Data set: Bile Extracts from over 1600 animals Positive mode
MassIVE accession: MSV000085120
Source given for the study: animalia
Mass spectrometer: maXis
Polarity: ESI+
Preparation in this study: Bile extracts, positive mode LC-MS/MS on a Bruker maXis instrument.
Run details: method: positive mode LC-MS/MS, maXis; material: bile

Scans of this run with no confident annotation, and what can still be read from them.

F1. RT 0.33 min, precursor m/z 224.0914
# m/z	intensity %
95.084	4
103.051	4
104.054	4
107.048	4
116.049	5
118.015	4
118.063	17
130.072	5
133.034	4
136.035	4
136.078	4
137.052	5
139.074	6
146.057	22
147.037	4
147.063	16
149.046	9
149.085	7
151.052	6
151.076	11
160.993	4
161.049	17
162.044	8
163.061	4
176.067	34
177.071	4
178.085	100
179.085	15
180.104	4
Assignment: Tentatively 2-(carboxymethylamino)-3-phenylpropanoic acid, O=C(O)CNC(Cc1ccccc1)C(=O)O (C11H13NO4, [M+H]+). Likely class: Carboxylic acids and derivatives. A better scan would help confirm this. (p = 0.53).
Possible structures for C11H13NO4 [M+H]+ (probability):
- 2-(carboxymethylamino)-3-phenylpropanoic acid, O=C(O)CNC(Cc1ccccc1)C(=O)O (0.53)
- something else (0.47)
Assigned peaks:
- 178.085 C10H12NO2+ loss of CH2O2
- 151.076 C9H11O2+ loss of C2H3NO2
- 139.074 C8H11O2+ loss of C3H3NO2
- 116.049 C8H6N+

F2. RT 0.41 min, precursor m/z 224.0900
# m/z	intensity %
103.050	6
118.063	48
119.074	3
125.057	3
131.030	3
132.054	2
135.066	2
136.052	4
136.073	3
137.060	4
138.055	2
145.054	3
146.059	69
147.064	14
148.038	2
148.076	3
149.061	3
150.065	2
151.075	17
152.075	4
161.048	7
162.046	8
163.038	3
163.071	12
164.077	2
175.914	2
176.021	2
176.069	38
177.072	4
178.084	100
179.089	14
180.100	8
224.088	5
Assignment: Ion C11H14NO4+, likely [M+H]+ of C11H13NO4; structure open. (p = 0.95).
Possible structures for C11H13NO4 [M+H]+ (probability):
- COc1cc2c(cc1O)CNC(C(=O)O)C2 (0.11)
- COc1cc2c(cc1O)CC(C(=O)O)NC2 (in silico) (0.08)
- COc1ccc2c(c1O)CCNC2C(=O)O (0.06)
- COc1cc(O)c2c(c1)CNC(C(=O)O)C2 (0.04)
- something else (0.71)
Assigned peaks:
- 180.100 C10H14NO2+ loss of CO2
- 176.069 C10H10NO2+ loss of CH4O2
- 151.075 C9H11O2+ loss of C2H3NO2
- 146.059 C9H8NO+ loss of C2H6O3
- 137.060 C8H9O2+ loss of C3H5NO2

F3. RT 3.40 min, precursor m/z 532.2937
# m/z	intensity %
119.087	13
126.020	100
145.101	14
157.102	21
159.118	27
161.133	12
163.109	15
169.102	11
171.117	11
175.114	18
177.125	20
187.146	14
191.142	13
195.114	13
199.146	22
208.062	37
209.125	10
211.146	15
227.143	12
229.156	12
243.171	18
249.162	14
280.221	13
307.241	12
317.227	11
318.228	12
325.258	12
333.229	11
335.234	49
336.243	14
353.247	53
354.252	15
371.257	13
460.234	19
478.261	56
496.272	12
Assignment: Ion C26H46NO8S+, likely [M+H]+ of C26H45NO8S; structure open. Likely class: Steroids and steroid derivatives. (p = 0.92).
Possible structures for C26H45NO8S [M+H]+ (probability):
- CC(CCC(=O)NCCS(=O)(=O)O)C1CCC2C3C(O)C(O)C4CC(O)C(O)CC4(C)C3CCC12C (in silico) (0.10)
- CC(CCC(=O)NCCS(=O)(=O)O)C1CCC2(O)C3C(O)CC4CC(O)CC(O)C4(C)C3CCC12C (0.08)
- CC(CCC(=O)NCCS(=O)(=O)O)C1CCC2C3C(O)CC4C(O)C(O)CCC4(C)C3CC(O)C12C (0.03)
- something else (0.79)
Assigned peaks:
- 496.272 C26H42NO6S+ loss of 2 H2O
- 478.261 C26H40NO5S+ loss of 3 H2O
- 460.234 C22H38NO7S+ loss of C4H8O
- 371.257 C24H35O3+
- 335.234 C24H31O+
- 325.258 C20H37OS+
- 318.228 C16H32NO5+
- 307.241 C23H31+
- 249.162 C19H21+
- 227.143 C16H19O+
- 208.062 C10H10NO4+
- 191.142 C13H19O+
- 175.114 C9H19OS+
- 171.117 C13H15+
- 169.102 C13H13+
- 161.133 C12H17+
- 159.118 C12H15+
- 157.102 C12H13+
- 145.101 C11H13+
- 119.087 C9H11+

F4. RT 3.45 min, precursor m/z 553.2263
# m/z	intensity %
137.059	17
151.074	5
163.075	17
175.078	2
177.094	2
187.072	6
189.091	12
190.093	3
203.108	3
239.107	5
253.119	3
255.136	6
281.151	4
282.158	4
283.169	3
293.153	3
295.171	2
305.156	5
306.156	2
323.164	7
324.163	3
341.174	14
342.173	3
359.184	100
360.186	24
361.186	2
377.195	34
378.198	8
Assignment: Best ion formula, uncertain: C27H37O12+. (p = 0.64).
Possible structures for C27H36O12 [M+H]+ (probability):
- CC12C=C(OC3OC(C(=O)O)C(O)C(O)C3O)C(=O)C=C1CCC1C2C(O)CC2(C)C1CCC2(O)C(=O)CO (0.40)
- something else (0.60)
Assigned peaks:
- 377.195 C21H29O6+
- 359.184 C21H27O5+
- 341.174 C21H25O4+
- 323.164 C21H23O3+
- 281.151 C19H21O2+
- 255.136 C17H19O2+
- 239.107 C16H15O2+
- 189.091 C12H13O2+
- 163.075 C10H11O2+
- 151.074 C9H11O2+
- 137.059 C8H9O2+

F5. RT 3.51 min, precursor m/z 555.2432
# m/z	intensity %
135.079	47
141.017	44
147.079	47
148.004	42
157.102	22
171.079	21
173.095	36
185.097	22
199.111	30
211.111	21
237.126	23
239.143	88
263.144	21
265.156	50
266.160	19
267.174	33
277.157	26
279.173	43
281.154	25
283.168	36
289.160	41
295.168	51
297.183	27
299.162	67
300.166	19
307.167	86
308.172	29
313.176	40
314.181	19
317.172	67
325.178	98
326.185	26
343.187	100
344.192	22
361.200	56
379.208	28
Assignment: Ion C27H39O12+, likely [M+H]+ of C27H38O12; structure open. (p = 0.84).
Possible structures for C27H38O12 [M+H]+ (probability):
- CC12CCC(=O)C=C1C(O)CC1C2C(O)CC2(C)C1CCC2(O)C(=O)COC1OC(C(=O)O)C(O)C(O)C1O (in silico) (0.14)
- CC12C(=CC(=O)CC1OC(=O)C1OC(O)C(O)C(O)C1O)CCC1C2C(O)CC2(C)C1CCC2(O)C(=O)CO (0.04)
- something else (0.82)
Assigned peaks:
- 379.208 C21H31O6+
- 361.200 C21H29O5+
- 325.178 C21H25O3+
- 317.172 C19H25O4+
- 299.162 C19H23O3+
- 297.183 C20H25O2+
- 295.168 C20H23O2+
- 289.160 C21H21O+
- 283.168 C19H23O2+
- 281.154 C19H21O2+
- 279.173 C20H23O+
- 277.157 C20H21O+
- 267.174 C19H23O+
- 263.144 C19H19O+
- 239.143 C17H19O+
- 237.126 C17H17O+
- 211.111 C15H15O+
- 199.111 C14H15O+
- 185.097 C13H13O+
- 173.095 C12H13O+
- 171.079 C12H11O+
- 157.102 C12H13+
- 147.079 C10H11O+
- 141.017 C6H5O4+
- 135.079 C9H11O+

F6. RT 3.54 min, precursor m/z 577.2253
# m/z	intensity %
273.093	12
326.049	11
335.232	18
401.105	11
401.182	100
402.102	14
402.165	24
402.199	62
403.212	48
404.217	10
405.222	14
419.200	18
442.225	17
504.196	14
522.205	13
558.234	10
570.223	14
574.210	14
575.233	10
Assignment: Ion C27H38NaO12+, likely [M+Na]+ of C27H38O12; structure open. Likely class: Steroids and steroid derivatives. This ion alone may not settle the call. (p = 0.77).
Assigned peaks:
- 419.200 C21H32NaO7+
- 405.222 C21H34NaO6+
- 401.182 C19H29O9+
- 335.232 C22H32NaO+

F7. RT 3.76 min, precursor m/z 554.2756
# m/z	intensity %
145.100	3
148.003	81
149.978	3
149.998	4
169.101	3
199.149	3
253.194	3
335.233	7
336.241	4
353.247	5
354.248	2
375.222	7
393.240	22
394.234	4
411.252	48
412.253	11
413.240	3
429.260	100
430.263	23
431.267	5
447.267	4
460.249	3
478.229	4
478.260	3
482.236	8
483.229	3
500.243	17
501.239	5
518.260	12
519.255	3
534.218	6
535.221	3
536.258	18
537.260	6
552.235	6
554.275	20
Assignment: Tentatively CC(CCC(=O)NCCS(=O)(=O)O)C1CCC2C3C(O)CC4C(O)C(O)CCC4(C)C3CC(O)C12C or a related isomer (C26H45NO8S, [M+Na]+). (p = 0.51).
Possible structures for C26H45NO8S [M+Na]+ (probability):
- CC(CCC(=O)NCCS(=O)(=O)O)C1CCC2C3C(O)CC4C(O)C(O)CCC4(C)C3CC(O)C12C (0.03)
- CC(CCC(=O)NCCS(=O)(=O)O)C1CCC2(O)C3C(O)CC4CC(O)CC(O)C4(C)C3CCC12C (0.03)
- CC(CCC(=O)NCCS(=O)(=O)O)C1CCC2C3C(O)CC4(O)CC(O)CCC4(C)C3CC(O)C12C (in silico) (0.03)
- CC(CCC(=O)NCCS(=O)(=O)O)C1C(O)CC2C3C(O)CC4CC(O)CCC4(C)C3CC(O)C21C (in silico) (0.03)
- something else (0.88)
Assigned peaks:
- 554.275 C26H45NNaO8S+ (precursor)
- 375.222 C19H35O5S+

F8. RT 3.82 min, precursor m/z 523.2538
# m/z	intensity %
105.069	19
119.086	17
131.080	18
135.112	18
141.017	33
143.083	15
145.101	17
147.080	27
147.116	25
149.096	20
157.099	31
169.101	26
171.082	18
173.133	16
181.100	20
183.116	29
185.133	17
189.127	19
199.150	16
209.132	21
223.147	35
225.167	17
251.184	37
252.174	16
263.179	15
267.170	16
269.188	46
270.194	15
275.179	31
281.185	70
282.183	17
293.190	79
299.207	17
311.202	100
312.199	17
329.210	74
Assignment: Best ion formula, uncertain: C27H39O10+. (p = 0.62).
Assigned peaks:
- 329.210 C21H29O3+
- 311.202 C21H27O2+
- 293.190 C21H25O+
- 275.179 C21H23+
- 269.188 C19H25O+
- 263.179 C20H23+
- 251.184 C12H27O5+
- 223.147 C17H19+
- 209.132 C16H17+
- 189.127 C13H17O+
- 185.133 C14H17+
- 183.116 C14H15+
- 181.100 C14H13+
- 173.133 C13H17+
- 169.101 C13H13+
- 149.096 C10H13O+
- 147.116 C11H15+
- 147.080 C10H11O+
- 145.101 C11H13+
- 141.017 C6H5O4+
- 119.086 C9H11+
- 105.069 C8H9+
